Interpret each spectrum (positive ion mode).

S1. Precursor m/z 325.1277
81.033:50 "C5H5O+"
145.064:999 "C10H9O+"
153.018:402 "C7H5O4+"
163.039:367 "C9H7O3+"
181.048:59 "C9H9O4+"
Interpretation: Ion formula probably C16H21O7+. Observed at 375 s.
Possible structures for C16H20O7 [M+H]+ (probability): Tetralone-4-o-beta-glucopyranoside, O=C1CCC(OC2OC(CO)C(O)C(O)C2O)c2ccccc21: 0.12 | something else: 0.88

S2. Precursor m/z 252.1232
59.049:51 "C3H7O+"
120.057:447 "C8H8O+•"
149.023:345 "C8H5O3+"
152.047:47
153.069:315 "C12H9+"
163.076:107 "C10H11O2+"
171.080:356 "C12H11O+"
199.075:999 "C13H11O2+"
Interpretation: Ion formula probably C13H18NO4+. Another ion of the same compound would help confirm this. Observed at 376 s.

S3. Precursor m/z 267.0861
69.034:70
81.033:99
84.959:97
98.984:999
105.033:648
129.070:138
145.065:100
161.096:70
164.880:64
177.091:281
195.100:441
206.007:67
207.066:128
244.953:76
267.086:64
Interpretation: Ion formula C13H15O6+; adduct and structure open. This scan alone may not settle the call. Observed at 377 s.

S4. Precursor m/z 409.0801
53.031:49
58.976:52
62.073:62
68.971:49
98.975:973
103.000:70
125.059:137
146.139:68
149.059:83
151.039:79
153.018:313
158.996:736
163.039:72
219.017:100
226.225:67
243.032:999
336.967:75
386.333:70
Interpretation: Small ions: 146.139 C5H16N5+, 125.059 C7H9O2+. Observed at 380 s.

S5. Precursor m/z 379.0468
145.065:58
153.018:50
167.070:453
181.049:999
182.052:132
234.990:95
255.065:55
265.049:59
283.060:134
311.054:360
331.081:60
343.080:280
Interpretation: Candidate ion formulas, none certain: C17H15O8S+ (81% of fragment height). Observed at 381 s.

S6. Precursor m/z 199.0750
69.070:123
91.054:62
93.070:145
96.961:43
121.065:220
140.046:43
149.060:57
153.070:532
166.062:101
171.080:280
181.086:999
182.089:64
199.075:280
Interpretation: C13H11O2+; most likely C13H10O2 as [M+H]+. No structure assigned. Observed at 384 s.

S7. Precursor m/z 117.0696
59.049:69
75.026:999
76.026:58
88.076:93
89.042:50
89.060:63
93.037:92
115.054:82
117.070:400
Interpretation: Ion formula probably C9H9+. Possibly formed in the source. Much of the strong signal is not assigned to this ion. Observed at 387 s.

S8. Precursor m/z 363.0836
117.070:47 "C9H9+"
121.063:41
158.995:51
167.070:376 "C9H11O3+"
181.049:878 "C9H9O4+"
182.053:999
183.055:173
258.794:42
283.894:44
Interpretation: Ion formula probably C19H16NaO6+. Another ion of the same compound would help confirm this. Observed at 387 s.

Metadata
Listed for the study as a whole: Aspergillaceae sp., Meruliaceae sp.
Instrument: Q Exactive Plus
Material: unwetted wood shavings
Extract: 50/50 methanol/water
Study: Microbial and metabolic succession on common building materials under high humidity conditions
